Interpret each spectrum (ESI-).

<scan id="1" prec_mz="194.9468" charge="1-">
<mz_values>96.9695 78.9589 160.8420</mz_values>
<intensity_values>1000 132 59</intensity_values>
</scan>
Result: Reads as inorganic or metal-containing ion. RT = 72 s Energy setting: 20.

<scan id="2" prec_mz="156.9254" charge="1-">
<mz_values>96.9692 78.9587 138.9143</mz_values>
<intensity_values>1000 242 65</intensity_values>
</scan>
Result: Reads as inorganic or metal-containing ion. RT = 73 s Energy setting: 20.

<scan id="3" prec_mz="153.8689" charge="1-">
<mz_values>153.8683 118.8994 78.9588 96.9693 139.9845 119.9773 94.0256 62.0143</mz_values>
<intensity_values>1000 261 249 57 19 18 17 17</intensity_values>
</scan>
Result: Reads as inorganic or metal-containing ion. RT = 73 s Energy setting: 35.

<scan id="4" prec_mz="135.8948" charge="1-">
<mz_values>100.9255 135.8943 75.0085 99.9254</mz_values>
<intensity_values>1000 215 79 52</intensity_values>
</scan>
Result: Reads as inorganic or metal-containing ion. A better scan would help confirm this. RT = 74 s Energy setting: 45.

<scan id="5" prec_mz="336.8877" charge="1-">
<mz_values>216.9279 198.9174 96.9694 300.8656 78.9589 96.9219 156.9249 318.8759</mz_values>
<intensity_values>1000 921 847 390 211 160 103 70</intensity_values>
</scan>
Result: Reads as inorganic or metal-containing ion. RT = 74 s Energy setting: 20.

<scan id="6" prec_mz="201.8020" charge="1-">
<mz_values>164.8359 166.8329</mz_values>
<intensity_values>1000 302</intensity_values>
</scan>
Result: Reads as inorganic or metal-containing ion. A better scan would help confirm this. RT = 74 s Energy setting: 35.

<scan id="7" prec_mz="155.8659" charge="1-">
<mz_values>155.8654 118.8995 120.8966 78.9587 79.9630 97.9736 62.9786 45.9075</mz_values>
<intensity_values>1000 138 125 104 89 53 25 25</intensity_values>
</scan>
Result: Reads as inorganic or metal-containing ion. RT = 74 s Energy setting: 35.

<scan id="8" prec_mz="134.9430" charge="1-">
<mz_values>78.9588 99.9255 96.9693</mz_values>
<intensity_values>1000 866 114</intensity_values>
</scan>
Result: Reads as inorganic or metal-containing ion. The spectrum may be mixed. RT = 75 s Energy setting: 45.

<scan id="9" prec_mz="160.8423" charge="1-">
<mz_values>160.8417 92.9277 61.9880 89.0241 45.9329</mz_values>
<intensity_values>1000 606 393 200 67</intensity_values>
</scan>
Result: Reads as inorganic or metal-containing ion. A better scan would help confirm this. RT = 75 s Energy setting: 35.

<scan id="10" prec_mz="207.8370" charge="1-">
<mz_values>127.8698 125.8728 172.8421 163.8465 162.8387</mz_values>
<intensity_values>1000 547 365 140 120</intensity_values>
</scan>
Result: Reads as inorganic or metal-containing ion. RT = 76 s Energy setting: 20.

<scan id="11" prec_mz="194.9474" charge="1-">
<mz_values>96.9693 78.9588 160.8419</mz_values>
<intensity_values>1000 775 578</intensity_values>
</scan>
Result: Reads as inorganic or metal-containing ion. RT = 77 s Energy setting: 35.

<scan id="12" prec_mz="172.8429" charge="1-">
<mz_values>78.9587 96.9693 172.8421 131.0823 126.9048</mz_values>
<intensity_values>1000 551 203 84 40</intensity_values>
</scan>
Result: Reads as inorganic or metal-containing ion. RT = 77 s Energy setting: 35.

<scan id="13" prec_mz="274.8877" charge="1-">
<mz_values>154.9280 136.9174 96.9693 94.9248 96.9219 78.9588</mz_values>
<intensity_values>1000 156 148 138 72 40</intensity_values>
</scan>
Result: Reads as inorganic or metal-containing ion. RT = 78 s Energy setting: 20.

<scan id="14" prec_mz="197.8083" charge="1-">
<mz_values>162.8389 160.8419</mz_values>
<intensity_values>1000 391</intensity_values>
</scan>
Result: Reads as inorganic or metal-containing ion. A better scan would help confirm this. RT = 79 s Energy setting: 35.

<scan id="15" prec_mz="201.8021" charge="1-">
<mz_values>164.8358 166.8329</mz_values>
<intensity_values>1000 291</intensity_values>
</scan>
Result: Reads as inorganic or metal-containing ion. A better scan would help confirm this. RT = 79 s Energy setting: 35.

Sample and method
Source: Homo sapiens
Mass spectrometer: Thermo Orbitrap Fusion Lumos Tribrid
Study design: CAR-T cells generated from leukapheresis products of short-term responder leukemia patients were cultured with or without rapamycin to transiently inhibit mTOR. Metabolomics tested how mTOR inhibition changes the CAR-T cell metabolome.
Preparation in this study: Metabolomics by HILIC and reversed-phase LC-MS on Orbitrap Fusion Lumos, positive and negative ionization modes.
Treatment: untreated control
Material: CAR-T cells
Method: reversed-phase negative mode
Health: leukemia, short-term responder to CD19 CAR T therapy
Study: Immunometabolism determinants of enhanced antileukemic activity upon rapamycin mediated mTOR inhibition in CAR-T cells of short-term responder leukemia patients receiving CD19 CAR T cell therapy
